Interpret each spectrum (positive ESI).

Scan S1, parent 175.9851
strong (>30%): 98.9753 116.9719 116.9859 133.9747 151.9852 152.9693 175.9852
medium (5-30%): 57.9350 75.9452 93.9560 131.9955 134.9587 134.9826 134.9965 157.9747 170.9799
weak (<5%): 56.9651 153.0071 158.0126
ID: Reads as inorganic or metal-containing ion. RT 2443 s.

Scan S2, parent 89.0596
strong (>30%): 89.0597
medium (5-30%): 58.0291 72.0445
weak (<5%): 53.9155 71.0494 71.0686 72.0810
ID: Ion formula probably C4H9O2+. Another ion of the same compound would help confirm this. RT 2444 s.

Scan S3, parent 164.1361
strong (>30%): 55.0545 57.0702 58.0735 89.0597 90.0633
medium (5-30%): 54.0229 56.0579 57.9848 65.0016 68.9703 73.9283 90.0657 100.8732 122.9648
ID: No annotation. RT 2445 s.

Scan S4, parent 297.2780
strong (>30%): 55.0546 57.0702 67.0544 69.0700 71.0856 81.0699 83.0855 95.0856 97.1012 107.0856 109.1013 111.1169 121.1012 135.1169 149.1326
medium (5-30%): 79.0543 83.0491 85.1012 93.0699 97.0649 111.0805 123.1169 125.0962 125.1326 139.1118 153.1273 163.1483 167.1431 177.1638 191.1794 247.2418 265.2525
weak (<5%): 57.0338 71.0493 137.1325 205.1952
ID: A weak lead: FA 18:1 methyl ester, C19H36O2, [M+H]+. RT 2445 s.
Peaks: m/z 265.2525 C18H33O+ | m/z 247.2418 C18H31+ | m/z 167.1431 C11H19O+ | m/z 163.1483 C12H19+ | m/z 153.1273 C10H17O+ | m/z 149.1326 C11H17+ | m/z 139.1118 C9H15O+ | m/z 137.1325 C10H17+ | m/z 135.1169 C10H15+ | m/z 125.1326 C9H17+ | m/z 125.0962 C8H13O+ | m/z 123.1169 C9H15+ | m/z 121.1012 C9H13+ | m/z 111.1169 C8H15+ | m/z 111.0805 C7H11O+ | m/z 109.1013 C8H13+ | m/z 107.0856 C8H11+ | m/z 97.1012 C7H13+ | m/z 97.0649 C6H9O+ | m/z 95.0856 C7H11+ | m/z 93.0699 C7H9+ | m/z 85.1012 C6H13+ | m/z 83.0855 C6H11+ | m/z 83.0491 C5H7O+ | m/z 81.0699 C6H9+ | m/z 79.0543 C6H7+ | m/z 71.0856 C5H11+ | m/z 71.0493 C4H7O+ | m/z 69.0700 C5H9+ | m/z 67.0544 C5H7+ | m/z 57.0702 C4H9+ | m/z 57.0338 C3H5O+ | m/z 55.0546 C4H7+

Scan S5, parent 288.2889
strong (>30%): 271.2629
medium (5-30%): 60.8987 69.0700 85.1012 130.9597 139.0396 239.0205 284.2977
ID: Composition C17H38NO2+; not identified further. This scan alone may not settle the call. RT 2445 s.
Ranked candidates for C17H34O2 [M+NH4]+: FA 17:0, CCCCCCCCCCCCCCCCC(=O)O 0.30 | other 0.70
Peaks: m/z 271.2629 C17H35O2+ | m/z 85.1012 C6H13+ | m/z 69.0700 C5H9+

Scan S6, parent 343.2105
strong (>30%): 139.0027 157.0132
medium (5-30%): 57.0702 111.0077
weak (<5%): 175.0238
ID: [M+H]+ of C18H30O6; a weak lead is tributyl (Z)-prop-1-ene-1,2,3-tricarboxylate, CCCCOC(=O)C=C(CC(=O)OCCCC)C(=O)OCCCC or something close to it. Class: Carboxylic acids and derivatives. RT 2446 s.
Peaks: m/z 157.0132 C6H5O5+ | m/z 111.0077 C5H3O3+ | m/z 57.0702 C4H9+

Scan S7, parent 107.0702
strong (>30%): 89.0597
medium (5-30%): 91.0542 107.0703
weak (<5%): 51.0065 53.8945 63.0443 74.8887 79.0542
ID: [M+H]+ of C4H10O3, probably Diethylene glycol, OCCOCCO. Class: Organooxygen compounds. RT 2447 s.
Ranked candidates for C4H10O3 [M+H]+: Diethylene glycol, OCCOCCO 0.71 | other 0.29
Peaks: m/z 107.0703 precursor | m/z 89.0597 C4H9O2+ | m/z 63.0443 C2H7O2+

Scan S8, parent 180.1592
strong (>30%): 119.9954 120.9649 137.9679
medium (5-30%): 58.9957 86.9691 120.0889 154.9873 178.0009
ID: Reads as inorganic or metal-containing ion. This scan alone may not settle the call. RT 2449 s.

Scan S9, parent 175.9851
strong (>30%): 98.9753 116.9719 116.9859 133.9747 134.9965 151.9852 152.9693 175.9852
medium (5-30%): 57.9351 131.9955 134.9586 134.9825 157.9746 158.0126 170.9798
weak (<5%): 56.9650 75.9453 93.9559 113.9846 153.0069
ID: Reads as inorganic or metal-containing ion. RT 2451 s.

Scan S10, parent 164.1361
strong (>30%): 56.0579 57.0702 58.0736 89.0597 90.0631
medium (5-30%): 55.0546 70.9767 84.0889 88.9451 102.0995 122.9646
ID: Not annotated. RT 2452 s.

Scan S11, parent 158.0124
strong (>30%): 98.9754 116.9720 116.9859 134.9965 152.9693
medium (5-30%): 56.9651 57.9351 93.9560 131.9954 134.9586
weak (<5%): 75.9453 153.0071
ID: Reads as inorganic or metal-containing ion. RT 2452 s.

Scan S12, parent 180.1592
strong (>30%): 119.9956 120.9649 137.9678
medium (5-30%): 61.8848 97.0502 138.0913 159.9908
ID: Reads as inorganic or metal-containing ion. This scan alone may not settle the call. RT 2456 s.

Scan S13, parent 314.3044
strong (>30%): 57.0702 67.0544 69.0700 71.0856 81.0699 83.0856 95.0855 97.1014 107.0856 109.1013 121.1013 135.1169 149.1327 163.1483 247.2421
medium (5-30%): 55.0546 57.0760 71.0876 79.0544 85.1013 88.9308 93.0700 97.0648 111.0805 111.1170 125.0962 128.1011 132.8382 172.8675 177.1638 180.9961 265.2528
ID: Likely formula C19H36O2 ([M+NH4]+, ion C19H40NO2+). RT 2457 s.
Peaks: m/z 265.2528 C18H33O+ | m/z 247.2421 C18H31+ | m/z 163.1483 C12H19+ | m/z 149.1327 C11H17+ | m/z 135.1169 C10H15+ | m/z 125.0962 C8H13O+ | m/z 121.1013 C9H13+ | m/z 111.1170 C8H15+ | m/z 111.0805 C7H11O+ | m/z 109.1013 C8H13+ | m/z 107.0856 C8H11+ | m/z 97.1014 C7H13+ | m/z 97.0648 C6H9O+ | m/z 95.0855 C7H11+ | m/z 93.0700 C7H9+ | m/z 85.1013 C6H13+ | m/z 83.0856 C6H11+ | m/z 81.0699 C6H9+ | m/z 79.0544 C6H7+ | m/z 71.0856 C5H11+ | m/z 69.0700 C5H9+ | m/z 67.0544 C5H7+ | m/z 57.0702 C4H9+ | m/z 55.0546 C4H7+

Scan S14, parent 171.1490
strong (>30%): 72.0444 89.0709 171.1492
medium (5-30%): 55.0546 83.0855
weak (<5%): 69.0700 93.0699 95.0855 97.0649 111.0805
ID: Likely formula C9H18N2O ([M+H]+, ion C9H19N2O+). RT 2457 s.
Ranked candidates for C9H18N2O [M+H]+: 3-Cyclohexyl-1,1-dimethylurea, CN(C)C(=O)NC1CCCCC1 0.28 | other 0.72
Peaks: m/z 171.1492 precursor | m/z 89.0709 C3H9N2O+ | m/z 83.0855 C6H11+ | m/z 72.0444 C3H6NO+ | m/z 55.0546 C4H7+

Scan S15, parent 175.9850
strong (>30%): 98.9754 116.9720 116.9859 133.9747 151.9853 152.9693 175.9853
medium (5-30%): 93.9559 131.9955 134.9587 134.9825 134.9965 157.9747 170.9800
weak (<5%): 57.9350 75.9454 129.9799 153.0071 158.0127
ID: Reads as inorganic or metal-containing ion. RT 2458 s.

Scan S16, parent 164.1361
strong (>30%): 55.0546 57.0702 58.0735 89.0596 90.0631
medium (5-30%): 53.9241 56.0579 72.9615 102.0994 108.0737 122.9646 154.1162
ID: Mass differences fit C4H8 to 108.0737. RT 2459 s.

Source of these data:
Sample origin: Mus musculus
MS platform: Thermo Exactive Plus Orbitrap
Sample: time: 9 h; method: HILIC, positive mode; treatment: LPS; genotype: wild type; material: bone marrow-derived macrophages; chromatography: HILIC; XBridge BEH Amide (150 x 2.1mm, 2.5um)
Study: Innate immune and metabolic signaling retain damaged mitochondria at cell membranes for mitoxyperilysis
